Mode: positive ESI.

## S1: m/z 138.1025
vs, > 60 %: 138.102 [precursor]. m, 5–25 %: 121.076 [C7H9N2+ (loss of NH3)] / 111.056 / 97.076 [C5H9N2+ (loss of C2H3N)] / 56.050 [C3H6N+ (loss of C4H6N2)]. w, ≤ 5 %: 131.974 / 121.040 / 113.964 / 111.091 [C6H11N2+ (loss of HCN)] / 110.071 [C5H8N3+ (loss of C2H4)] / 98.096 [C6H12N+ (loss of CN2)] / 98.060 / 97.040 / 96.081 [C6H10N+ (loss of CH2N2)] / 96.055 [C4H6N3+ (loss of C3H6)] / 94.065 [C6H8N+ (loss of CH4N2)] / 72.937 / 57.045 [C2H5N2+ (loss of C5H7N)].
What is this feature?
The ion is C7H12N3+. Estimated probability 1.00. Retention time: 347 s.

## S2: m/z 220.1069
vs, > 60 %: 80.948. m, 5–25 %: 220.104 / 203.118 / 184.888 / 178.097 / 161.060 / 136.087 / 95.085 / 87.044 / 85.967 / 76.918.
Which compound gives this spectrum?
Low-mass fragments fit 95.085 C7H11+, 87.044 C4H7O2+. Retention time: 342 s.

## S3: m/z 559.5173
vs, > 60 %: 559.517 [precursor]. s, 25–60 %: 101.071 [C4H9N2O+]. w, ≤ 5 %: 466.269 / 166.904 / 134.957 / 59.061 [C2H7N2+].
Identity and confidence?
Tentatively N-[2-(hexadecanoylamino)ethyl]hexadecanamide, CCCCCCCCCCCCCCCC(=O)NCCNC(=O)CCCCCCCCCCCCCCC or a related isomer (C34H68N2O2, [M+Na]+). This ion alone may not settle the call. Estimated probability 0.62. Retention time: 345 s.

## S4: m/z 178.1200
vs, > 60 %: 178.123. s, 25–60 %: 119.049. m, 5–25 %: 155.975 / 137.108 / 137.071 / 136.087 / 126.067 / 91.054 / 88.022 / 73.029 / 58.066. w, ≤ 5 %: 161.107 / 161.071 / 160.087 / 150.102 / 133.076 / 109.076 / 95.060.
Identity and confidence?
Low-mass fragments fit 150.102 C8H12N3+, 137.108 C8H13N2+, 136.087 C7H10N3+, 133.076 C8H9N2+, 109.076 C6H9N2+, 73.029 C3H5O2+, 58.066 C3H8N+. Retention time: 347 s.

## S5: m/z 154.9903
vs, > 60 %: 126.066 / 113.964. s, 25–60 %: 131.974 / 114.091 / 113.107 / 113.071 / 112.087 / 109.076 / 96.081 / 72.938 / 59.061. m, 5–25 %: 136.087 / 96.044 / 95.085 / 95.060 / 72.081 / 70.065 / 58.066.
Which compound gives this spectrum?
Likely iron adduct ion: FeC4H7N2O+. Estimated probability 0.93. Retention time: 348 s.

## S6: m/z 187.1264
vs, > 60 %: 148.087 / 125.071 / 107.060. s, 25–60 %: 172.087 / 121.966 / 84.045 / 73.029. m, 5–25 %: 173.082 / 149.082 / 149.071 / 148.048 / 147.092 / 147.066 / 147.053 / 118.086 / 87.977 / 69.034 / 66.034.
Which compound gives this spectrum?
Unassigned. Retention time: 345 s.

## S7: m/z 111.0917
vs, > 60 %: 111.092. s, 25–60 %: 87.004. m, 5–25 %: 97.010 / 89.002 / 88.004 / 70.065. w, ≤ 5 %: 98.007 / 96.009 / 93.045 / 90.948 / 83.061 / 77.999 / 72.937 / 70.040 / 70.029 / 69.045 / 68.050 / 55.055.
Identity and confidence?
The ion is C6H11N2+. A better scan would help confirm this. Retention time: 348 s.

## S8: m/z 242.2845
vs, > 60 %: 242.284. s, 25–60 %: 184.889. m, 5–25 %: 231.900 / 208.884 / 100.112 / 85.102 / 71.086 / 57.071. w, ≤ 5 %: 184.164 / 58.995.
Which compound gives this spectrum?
The ion is C16H36N+. Retention time: 348 s.

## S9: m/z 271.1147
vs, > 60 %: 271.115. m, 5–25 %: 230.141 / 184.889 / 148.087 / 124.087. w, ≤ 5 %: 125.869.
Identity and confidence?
Reads as inorganic or metal-containing ion. A better scan would help confirm this. Estimated probability 0.78. Retention time: 343 s.

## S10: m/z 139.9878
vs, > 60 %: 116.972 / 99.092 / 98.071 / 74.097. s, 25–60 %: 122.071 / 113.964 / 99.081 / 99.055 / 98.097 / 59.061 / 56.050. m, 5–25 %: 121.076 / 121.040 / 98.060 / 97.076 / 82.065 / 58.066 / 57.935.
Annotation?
Not annotated. Retention time: 346 s.

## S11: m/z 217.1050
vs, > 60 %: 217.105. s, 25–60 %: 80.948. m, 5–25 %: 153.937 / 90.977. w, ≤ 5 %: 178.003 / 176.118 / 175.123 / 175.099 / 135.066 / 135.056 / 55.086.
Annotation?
Reads as inorganic or metal-containing ion. Estimated probability 0.80. Retention time: 347 s.

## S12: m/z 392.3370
vs, > 60 %: 149.023 / 73.029 [C3H5O2+]. s, 25–60 %: 71.086 [C5H11+]. m, 5–25 %: 179.092 [C7H15O5+] / 167.034 / 151.096 [C6H15O4+] / 150.027 / 89.060 / 85.101 [C6H13+] / 57.070 [C4H9+]. w, ≤ 5 %: 191.869 / 184.889 / 86.922 / 79.976 / 71.035 / 57.039.
What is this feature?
C21H46NO5+; most likely C21H42O5 as [M+NH4]+. No structure assigned. Estimated probability 0.78. Retention time: 349 s.
Ranked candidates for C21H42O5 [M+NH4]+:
- CCCCCCCCCCCCCCOCCOCCOCCOC=O (in silico), p=19%
- other, p=81%

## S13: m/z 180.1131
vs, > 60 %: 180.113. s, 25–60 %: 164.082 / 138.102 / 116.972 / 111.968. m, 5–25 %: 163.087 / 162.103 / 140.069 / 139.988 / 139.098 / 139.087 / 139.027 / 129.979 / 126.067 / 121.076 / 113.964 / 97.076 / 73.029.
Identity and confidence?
Ion formula probably C9H14N3O+. A better scan would help confirm this. Retention time: 344 s.

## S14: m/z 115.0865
vs, > 60 %: 73.076 [C3H9N2+ (loss of C2H2O)]. s, 25–60 %: 72.081 [C4H10N+ (loss of HNCO)] / 59.061 [C2H7N2+ (loss of C3H4O)] / 56.050 [C3H6N+ (loss of C2H5NO)]. m, 5–25 %: 115.087 [precursor] / 98.097 / 74.097 / 74.060 [C3H8NO+ (loss of C2H3N)] / 70.065 [C4H8N+ (loss of CH3NO)] / 67.029 [C3H3N2+ (loss of C2H8O)] / 60.045 [C2H6NO+ (loss of C3H5N)] / 55.055 [C4H7+ (loss of CH4N2O)]. w, ≤ 5 %: 96.081 / 79.054 / 74.080 / 73.040 / 69.070 / 57.034.
Identity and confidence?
C5H11N2O+; most likely C5H10N2O as [M+H]+. No structure assigned. Estimated probability 0.89. Retention time: 348 s.
Ranked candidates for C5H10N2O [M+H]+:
- N-(1-aminopropylidene)acetamide, CCC(N)=NC(C)=O, p=6%
- N-ethanimidoyl-N-methylacetamide, CC(=N)N(C)C(C)=O, p=5%
- other, p=89%

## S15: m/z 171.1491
vs, > 60 %: 171.149 [precursor] / 130.061. s, 25–60 %: 100.112 [C6H14N+ (loss of C3H5NO)] / 89.071 [C3H9N2O+ (loss of C6H10)] / 72.045 [C3H6NO+ (loss of C6H13N)]. m, 5–25 %: 111.092 [C6H11N2+ (loss of C3H8O)] / 83.086 [C6H11+ (loss of C3H8N2O)] / 59.061 [C2H7N2+ (loss of C7H12O)]. w, ≤ 5 %: 112.076 [C6H10NO+ (loss of C3H9N)] / 111.055 / 55.055.
Best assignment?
C9H19N2O+; most likely C9H18N2O as [M+H]+. No structure assigned. Estimated probability 0.92. Retention time: 345 s.

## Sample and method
Source given for the study: environmental samples
Instrument: Q Exactive
Preparation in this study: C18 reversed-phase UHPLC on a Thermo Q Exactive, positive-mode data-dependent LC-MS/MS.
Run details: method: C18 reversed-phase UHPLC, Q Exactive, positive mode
Data set: EMP 500 Metabolomics
Tags: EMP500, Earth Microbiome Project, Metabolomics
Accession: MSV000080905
